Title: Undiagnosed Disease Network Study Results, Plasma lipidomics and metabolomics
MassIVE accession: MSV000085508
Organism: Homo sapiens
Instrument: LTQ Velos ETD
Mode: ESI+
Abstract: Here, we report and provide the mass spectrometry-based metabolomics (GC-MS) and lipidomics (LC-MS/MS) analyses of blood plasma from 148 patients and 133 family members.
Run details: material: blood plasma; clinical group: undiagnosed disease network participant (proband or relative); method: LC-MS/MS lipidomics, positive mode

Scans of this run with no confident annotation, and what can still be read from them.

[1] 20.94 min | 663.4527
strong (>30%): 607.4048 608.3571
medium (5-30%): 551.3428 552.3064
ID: The ion is C42H64O4P+. This scan alone may not settle the call. Much of the strong signal is not assigned to this ion.

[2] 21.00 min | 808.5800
strong (>30%): 146.9821 [C2H5NaO4P+] 603.5354 [C39H71O4+] 625.5170 749.5101 [C41H75NaO8P+ (C3H9N lost)] 808.5842 [C44H84NNaO8P+ (precursor)]
medium (5-30%): 184.0737 626.5223
weak (<5%): 465.2384 750.5173
ID: The ion is C44H84NNaO8P+. Likely class: Glycerophospholipids. Estimated probability 0.95.

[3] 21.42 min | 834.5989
strong (>30%): 146.9820 [C2H5NaO4P+] 184.0736 629.5510 [C41H73O4+] 651.5325
medium (5-30%): 491.2539 [C25H41NaO6P+] 775.5253 [C43H77NaO8P+ (C3H9N lost)] 834.6000 [C46H86NNaO8P+ (precursor)]
ID: Tentative composition C46H86NNaO8P+. Likely class: Glycerophospholipids. Estimated probability 0.59.

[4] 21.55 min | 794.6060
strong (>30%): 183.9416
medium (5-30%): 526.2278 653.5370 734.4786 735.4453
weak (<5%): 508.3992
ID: Tentative composition C46H85NO7P+. Much of the strong signal is not assigned to this ion.

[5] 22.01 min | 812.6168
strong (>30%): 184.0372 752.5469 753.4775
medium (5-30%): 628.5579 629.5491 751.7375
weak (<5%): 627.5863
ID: Tentative composition C46H87NO8P+. Much of the strong signal is not assigned to this ion.

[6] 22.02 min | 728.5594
strong (>30%): 392.2277
medium (5-30%): 337.2520 [C24H33O+] 390.2843 710.4947
ID: Tentative composition C41H79NO7P+. This scan alone may not settle the call. Estimated probability 0.81.

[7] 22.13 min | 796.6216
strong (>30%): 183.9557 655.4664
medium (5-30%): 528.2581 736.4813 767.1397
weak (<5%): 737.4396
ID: Tentative composition C46H87NO7P+. This scan alone may not settle the call. Estimated probability 0.70.

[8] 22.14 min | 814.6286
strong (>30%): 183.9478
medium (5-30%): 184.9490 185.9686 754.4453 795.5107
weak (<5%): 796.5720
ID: Tentative composition C46H89NO8P+. This scan alone may not settle the call. Much of the strong signal is not assigned to this ion.

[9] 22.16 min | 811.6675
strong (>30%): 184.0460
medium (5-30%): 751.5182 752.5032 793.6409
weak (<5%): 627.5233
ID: Tentative composition C47H92N2O6P+. This scan alone may not settle the call. Much of the strong signal is not assigned to this ion.

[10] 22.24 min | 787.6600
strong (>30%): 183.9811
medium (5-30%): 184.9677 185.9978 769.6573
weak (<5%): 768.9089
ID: Tentative composition C45H90N2O6P+. The selected precursor is its M+2 isotope peak.

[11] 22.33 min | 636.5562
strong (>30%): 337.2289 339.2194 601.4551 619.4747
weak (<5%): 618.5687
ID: Tentative composition C39H74NO5+. This scan alone may not settle the call. Much of the strong signal is not assigned to this ion.

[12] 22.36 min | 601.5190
strong (>30%): 601.5195 [C39H69O4+ (precursor)]
medium (5-30%): 95.0854 [C7H11+] 97.1011 [C7H13+] 107.0855 [C8H11+] 109.1012 [C8H13+] 121.1013 [C9H13+] 123.1170 [C9H15+] 135.1170 [C10H15+] 137.1327 [C10H17+] 149.1327 [C11H17+] 263.2373 [C18H31O+] 265.2530 [C18H33O+] 527.4832 [C36H63O2+ (C3H6O2 lost)] 545.4937 [C36H65O3+ (C3H4O lost)]
ID: Tentative composition C39H69O4+. Estimated probability 0.85.

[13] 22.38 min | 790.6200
strong (>30%): 184.0007 [C7H4O6+•]
medium (5-30%): 184.9739 185.9830 610.5463 760.4626
weak (<5%): 262.1852 628.5928
ID: Tentative composition C47H84NO8+.

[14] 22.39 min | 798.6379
strong (>30%): 183.9916 [C7H5O4P+•]
medium (5-30%): 738.5320 739.4837
weak (<5%): 657.5704 776.6281
ID: Tentative composition C46H89NO7P+. This scan alone may not settle the call. Estimated probability 0.77.

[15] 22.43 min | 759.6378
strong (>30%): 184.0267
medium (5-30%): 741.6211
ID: Tentative composition C43H88N2O6P+. This scan alone may not settle the call.
